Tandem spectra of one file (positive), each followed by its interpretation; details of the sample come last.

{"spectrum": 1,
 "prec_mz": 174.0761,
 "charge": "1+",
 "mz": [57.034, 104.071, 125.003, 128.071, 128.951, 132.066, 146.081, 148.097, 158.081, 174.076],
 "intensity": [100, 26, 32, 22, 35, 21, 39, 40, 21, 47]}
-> Best ion formula, uncertain: C7H12NO4+. Observed at 71 s.

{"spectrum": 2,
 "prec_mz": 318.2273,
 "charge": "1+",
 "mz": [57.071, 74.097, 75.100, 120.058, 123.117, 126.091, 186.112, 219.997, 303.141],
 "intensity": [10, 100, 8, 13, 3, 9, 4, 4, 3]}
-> Best ion formula, uncertain: C16H32NO5+. This scan alone may not settle the call. Observed at 71 s.
Assigned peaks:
m/z 126.091 C7H12NO+
m/z 120.058 C8H8O+•
m/z 74.097 C4H12N+
m/z 57.071 C4H9+

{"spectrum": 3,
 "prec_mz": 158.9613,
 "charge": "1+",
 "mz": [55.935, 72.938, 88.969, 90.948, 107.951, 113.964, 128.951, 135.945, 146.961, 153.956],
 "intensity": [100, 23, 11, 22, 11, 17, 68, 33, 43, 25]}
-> Likely inorganic or metal-containing ion. Observed at 72 s.

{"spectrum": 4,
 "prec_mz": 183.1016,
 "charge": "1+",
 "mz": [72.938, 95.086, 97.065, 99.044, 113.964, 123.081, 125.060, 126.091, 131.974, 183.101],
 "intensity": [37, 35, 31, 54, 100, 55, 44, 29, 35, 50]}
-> Likely formula C10H14O3 ([M+H]+, ion C10H15O3+). Observed at 72 s.
Assigned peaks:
m/z 183.101 C10H15O3+ (precursor)
m/z 125.060 C7H9O2+
m/z 123.081 C8H11O+
m/z 99.044 C5H7O2+
m/z 97.065 C6H9O+
m/z 95.086 C7H11+

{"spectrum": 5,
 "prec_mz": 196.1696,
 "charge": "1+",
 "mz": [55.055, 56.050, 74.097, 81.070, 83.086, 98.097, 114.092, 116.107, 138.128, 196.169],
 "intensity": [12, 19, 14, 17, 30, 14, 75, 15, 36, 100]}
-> Likely formula C12H21NO ([M+H]+, ion C12H22NO+). Observed at 72 s.
Assigned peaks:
m/z 196.169 C12H22NO+ (precursor)
m/z 138.128 C9H16N+
m/z 116.107 C6H14NO+
m/z 114.092 C6H12NO+
m/z 98.097 C6H12N+
m/z 83.086 C6H11+
m/z 81.070 C6H9+
m/z 74.097 C4H12N+
m/z 56.050 C3H6N+
m/z 55.055 C4H7+

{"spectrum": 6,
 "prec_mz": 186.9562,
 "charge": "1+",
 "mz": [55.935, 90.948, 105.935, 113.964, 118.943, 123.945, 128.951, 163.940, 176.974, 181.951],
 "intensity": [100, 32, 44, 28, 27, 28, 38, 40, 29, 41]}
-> Likely inorganic or metal-containing ion. Observed at 72 s.

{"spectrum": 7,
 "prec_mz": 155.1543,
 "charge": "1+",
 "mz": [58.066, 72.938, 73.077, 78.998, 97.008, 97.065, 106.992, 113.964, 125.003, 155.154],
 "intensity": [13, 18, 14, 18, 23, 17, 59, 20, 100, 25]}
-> Best ion formula, uncertain: C9H19N2+. This spectrum alone may not be enough to confirm it. Much of the strong signal is not assigned to this ion. Observed at 73 s.

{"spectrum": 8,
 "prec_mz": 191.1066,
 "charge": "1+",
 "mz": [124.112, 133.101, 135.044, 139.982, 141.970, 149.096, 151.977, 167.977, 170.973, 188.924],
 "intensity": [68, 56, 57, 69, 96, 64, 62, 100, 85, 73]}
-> Best ion formula, uncertain: C12H15O2+. Much of the strong signal is not assigned to this ion. Observed at 73 s.

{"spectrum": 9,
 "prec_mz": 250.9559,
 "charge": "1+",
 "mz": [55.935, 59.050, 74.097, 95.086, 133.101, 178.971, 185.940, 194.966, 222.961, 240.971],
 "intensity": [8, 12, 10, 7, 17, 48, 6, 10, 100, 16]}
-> Likely inorganic or metal-containing ion. This scan alone may not settle the call. Observed at 74 s.

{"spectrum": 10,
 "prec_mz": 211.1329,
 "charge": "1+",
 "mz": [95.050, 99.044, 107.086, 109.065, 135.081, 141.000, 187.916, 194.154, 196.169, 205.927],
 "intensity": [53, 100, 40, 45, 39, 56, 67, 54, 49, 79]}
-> Low-mass fragments fit 135.081 C9H11O+, 109.065 C7H9O+, 107.086 C8H11+, 99.044 C5H7O2+, 95.050 C6H7O+. Observed at 74 s.

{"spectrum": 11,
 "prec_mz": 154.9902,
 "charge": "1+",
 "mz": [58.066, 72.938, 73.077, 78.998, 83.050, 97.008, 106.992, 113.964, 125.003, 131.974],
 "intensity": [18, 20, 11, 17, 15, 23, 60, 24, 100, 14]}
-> Reads as iron adduct ion (FeC4H7N2O+). This scan alone may not settle the call. Observed at 74 s.

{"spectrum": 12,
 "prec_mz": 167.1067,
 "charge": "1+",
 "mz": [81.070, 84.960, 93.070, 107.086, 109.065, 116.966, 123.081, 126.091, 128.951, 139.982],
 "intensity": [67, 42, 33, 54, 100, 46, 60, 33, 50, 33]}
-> Likely formula C10H14O2 ([M+H]+, ion C10H15O2+). Observed at 74 s.
Assigned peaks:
m/z 123.081 C8H11O+
m/z 109.065 C7H9O+
m/z 107.086 C8H11+
m/z 93.070 C7H9+
m/z 81.070 C6H9+

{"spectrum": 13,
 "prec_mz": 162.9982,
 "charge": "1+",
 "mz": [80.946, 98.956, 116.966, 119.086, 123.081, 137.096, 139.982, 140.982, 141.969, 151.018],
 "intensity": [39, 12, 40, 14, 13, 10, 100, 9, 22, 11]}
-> Likely inorganic or metal-containing ion. This scan alone may not settle the call. Observed at 75 s.

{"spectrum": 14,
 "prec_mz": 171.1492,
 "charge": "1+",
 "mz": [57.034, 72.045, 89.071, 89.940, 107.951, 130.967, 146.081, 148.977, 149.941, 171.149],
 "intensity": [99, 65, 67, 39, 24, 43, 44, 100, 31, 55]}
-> Likely formula C9H18N2O ([M+H]+, ion C9H19N2O+). Much of the strong signal is not assigned to this ion. Observed at 75 s.

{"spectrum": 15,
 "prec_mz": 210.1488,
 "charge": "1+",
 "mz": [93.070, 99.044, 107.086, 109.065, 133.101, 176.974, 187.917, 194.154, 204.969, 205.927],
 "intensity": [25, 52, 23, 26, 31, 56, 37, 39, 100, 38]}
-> Ion formula C12H20NO2+; adduct and structure open. This scan alone may not settle the call. Observed at 75 s.
Assigned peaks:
m/z 109.065 C7H9O+
m/z 107.086 C8H11+
m/z 99.044 C5H7O2+
m/z 93.070 C7H9+

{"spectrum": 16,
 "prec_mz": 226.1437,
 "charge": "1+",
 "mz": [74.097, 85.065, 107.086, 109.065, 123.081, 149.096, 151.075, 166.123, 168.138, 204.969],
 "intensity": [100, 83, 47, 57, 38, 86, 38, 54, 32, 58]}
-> Best ion formula, uncertain: C12H20NO3+. Observed at 76 s.
Assigned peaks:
m/z 168.138 C10H18NO+
m/z 166.123 C10H16NO+
m/z 151.075 C9H11O2+
m/z 149.096 C10H13O+
m/z 123.081 C8H11O+
m/z 109.065 C7H9O+
m/z 107.086 C8H11+
m/z 85.065 C5H9O+
m/z 74.097 C4H12N+

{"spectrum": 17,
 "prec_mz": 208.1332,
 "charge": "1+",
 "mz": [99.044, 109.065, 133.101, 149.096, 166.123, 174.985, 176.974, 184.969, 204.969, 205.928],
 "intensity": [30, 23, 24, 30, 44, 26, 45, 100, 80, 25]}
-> Best ion formula, uncertain: C12H18NO2+. Observed at 76 s.
Assigned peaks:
m/z 166.123 C10H16NO+
m/z 149.096 C10H13O+
m/z 109.065 C7H9O+
m/z 99.044 C5H7O2+

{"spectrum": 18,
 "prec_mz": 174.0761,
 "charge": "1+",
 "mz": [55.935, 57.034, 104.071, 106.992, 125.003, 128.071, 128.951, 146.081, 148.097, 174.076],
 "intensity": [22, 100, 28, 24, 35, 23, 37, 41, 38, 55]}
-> Best ion formula, uncertain: C7H12NO4+. Observed at 76 s.

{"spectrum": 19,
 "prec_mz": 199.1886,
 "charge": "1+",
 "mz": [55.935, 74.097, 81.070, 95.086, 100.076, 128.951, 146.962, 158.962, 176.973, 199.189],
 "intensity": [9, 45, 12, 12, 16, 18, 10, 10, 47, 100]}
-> Ion formula C12H24NO+; adduct and structure open. What was isolated is the M+1 isotope of that ion. Observed at 77 s.

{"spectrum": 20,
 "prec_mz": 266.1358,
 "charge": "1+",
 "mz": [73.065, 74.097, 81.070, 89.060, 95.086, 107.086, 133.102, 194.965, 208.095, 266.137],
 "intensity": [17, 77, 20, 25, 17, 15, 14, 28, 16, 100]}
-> Best ion formula, uncertain: C12H21NNaO4+. This ion alone may not settle the call. Observed at 77 s.
Assigned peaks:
m/z 266.137 C12H21NNaO4+ (precursor)
m/z 208.095 C9H15NNaO3+
m/z 107.086 C8H11+
m/z 95.086 C7H11+
m/z 89.060 C4H9O2+
m/z 81.070 C6H9+
m/z 74.097 C4H12N+
m/z 73.065 C4H9O+

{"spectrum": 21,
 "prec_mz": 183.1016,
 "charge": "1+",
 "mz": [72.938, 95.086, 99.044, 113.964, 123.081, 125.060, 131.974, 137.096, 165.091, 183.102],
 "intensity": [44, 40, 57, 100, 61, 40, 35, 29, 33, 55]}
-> Likely formula C10H14O3 ([M+H]+, ion C10H15O3+). Observed at 78 s.
Assigned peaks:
m/z 183.102 C10H15O3+ (precursor)
m/z 165.091 C10H13O2+
m/z 137.096 C9H13O+
m/z 125.060 C7H9O2+
m/z 123.081 C8H11O+
m/z 99.044 C5H7O2+
m/z 95.086 C7H11+

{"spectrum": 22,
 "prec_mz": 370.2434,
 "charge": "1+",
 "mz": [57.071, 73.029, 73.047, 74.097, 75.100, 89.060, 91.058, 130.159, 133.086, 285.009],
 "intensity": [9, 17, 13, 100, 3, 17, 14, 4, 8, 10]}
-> Best ion formula, uncertain: C16H36NO8+. This spectrum alone may not be enough to confirm it. Observed at 78 s.
Assigned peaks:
m/z 89.060 C4H9O2+
m/z 73.029 C3H5O2+
m/z 57.071 C4H9+

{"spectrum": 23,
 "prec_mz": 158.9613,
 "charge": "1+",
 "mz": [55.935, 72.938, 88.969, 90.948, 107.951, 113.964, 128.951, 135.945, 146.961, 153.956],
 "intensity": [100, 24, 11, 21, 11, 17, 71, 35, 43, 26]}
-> Likely inorganic or metal-containing ion. Observed at 78 s.

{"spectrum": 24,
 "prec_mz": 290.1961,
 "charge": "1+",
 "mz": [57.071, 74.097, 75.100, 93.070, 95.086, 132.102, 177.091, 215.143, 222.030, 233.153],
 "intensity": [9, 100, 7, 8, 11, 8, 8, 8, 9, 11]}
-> Best ion formula, uncertain: C14H28NO5+. Observed at 78 s.
Assigned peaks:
m/z 177.091 C11H13O2+
m/z 132.102 C6H14NO2+
m/z 95.086 C7H11+
m/z 93.070 C7H9+
m/z 74.097 C4H12N+
m/z 57.071 C4H9+

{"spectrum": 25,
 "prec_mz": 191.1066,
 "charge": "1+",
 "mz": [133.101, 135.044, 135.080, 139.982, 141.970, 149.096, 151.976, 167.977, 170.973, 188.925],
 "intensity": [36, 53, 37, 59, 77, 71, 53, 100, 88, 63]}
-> Best ion formula, uncertain: C12H15O2+. Much of the strong signal is not assigned to this ion. Observed at 79 s.

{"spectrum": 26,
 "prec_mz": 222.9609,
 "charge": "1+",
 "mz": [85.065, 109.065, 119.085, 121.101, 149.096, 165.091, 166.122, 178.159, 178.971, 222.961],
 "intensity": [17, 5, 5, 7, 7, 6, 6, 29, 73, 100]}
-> Likely inorganic or metal-containing ion. This scan alone may not settle the call. Observed at 79 s.

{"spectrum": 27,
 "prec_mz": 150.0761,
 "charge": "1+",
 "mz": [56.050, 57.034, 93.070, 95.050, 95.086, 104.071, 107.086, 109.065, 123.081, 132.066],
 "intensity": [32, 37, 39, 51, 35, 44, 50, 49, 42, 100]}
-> Likely formula C5H11NO4 ([M+H]+, ion C5H12NO4+). Much of the strong signal is not assigned to this ion. Observed at 79 s.

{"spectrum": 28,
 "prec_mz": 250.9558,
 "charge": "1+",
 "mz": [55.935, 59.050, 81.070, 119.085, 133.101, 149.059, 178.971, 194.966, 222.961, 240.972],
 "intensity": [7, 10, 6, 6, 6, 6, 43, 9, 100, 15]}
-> Likely inorganic or metal-containing ion. This scan alone may not settle the call. Observed at 80 s.

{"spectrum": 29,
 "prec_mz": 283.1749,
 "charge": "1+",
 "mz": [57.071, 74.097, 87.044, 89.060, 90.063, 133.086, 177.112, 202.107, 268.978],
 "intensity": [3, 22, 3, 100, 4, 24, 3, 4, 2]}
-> Likely Hexaethylene glycol, OCCOCCOCCOCCOCCOCCO (C12H26O7, [M+H]+). Class: Organooxygen compounds. Observed at 80 s.
Assigned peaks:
m/z 89.060 C4H9O2+ (piece *CCOCCO)
Structure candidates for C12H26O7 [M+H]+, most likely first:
Hexaethylene glycol, OCCOCCOCCOCCOCCOCCO 0.84
something else 0.16

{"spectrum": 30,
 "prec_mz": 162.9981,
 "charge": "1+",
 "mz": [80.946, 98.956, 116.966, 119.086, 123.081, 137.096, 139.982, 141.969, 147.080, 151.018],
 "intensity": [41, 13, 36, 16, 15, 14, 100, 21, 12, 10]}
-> Likely inorganic or metal-containing ion. This scan alone may not settle the call. Observed at 81 s.

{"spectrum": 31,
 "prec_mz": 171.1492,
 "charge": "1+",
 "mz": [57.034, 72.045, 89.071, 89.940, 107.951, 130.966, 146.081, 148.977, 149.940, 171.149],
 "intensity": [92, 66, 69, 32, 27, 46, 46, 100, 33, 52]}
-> Likely formula C9H18N2O ([M+H]+, ion C9H19N2O+). Much of the strong signal is not assigned to this ion. Observed at 81 s.

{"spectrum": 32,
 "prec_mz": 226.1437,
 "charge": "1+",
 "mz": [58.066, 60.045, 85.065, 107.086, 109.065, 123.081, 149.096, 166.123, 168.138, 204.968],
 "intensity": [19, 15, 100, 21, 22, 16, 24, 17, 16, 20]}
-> Best ion formula, uncertain: C12H20NO3+. Observed at 81 s.
Assigned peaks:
m/z 168.138 C10H18NO+
m/z 166.123 C10H16NO+
m/z 149.096 C10H13O+
m/z 123.081 C8H11O+
m/z 109.065 C7H9O+
m/z 107.086 C8H11+
m/z 85.065 C5H9O+
m/z 60.045 C2H6NO+
m/z 58.066 C3H8N+

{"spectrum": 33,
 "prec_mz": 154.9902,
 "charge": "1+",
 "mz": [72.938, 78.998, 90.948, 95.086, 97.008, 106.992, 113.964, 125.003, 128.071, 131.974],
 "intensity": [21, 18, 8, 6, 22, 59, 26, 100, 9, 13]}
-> Reads as iron adduct ion (FeC4H7N2O+). This scan alone may not settle the call. Observed at 83 s.

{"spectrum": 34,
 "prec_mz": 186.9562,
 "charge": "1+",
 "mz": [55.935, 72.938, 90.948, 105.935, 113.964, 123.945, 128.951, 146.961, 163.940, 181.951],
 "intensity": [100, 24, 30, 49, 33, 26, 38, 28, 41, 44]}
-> Likely inorganic or metal-containing ion. Observed at 84 s.

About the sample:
Source given for the study: environmental samples
Mass spectrometer: Q Exactive HF
Preparation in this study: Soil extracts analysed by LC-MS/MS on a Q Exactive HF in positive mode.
Setting: forest
Material: forest soil
Method: positive mode LC-MS/MS, Q Exactive HF
Title: Tuebingen Forest Soil Meta-Metabolome
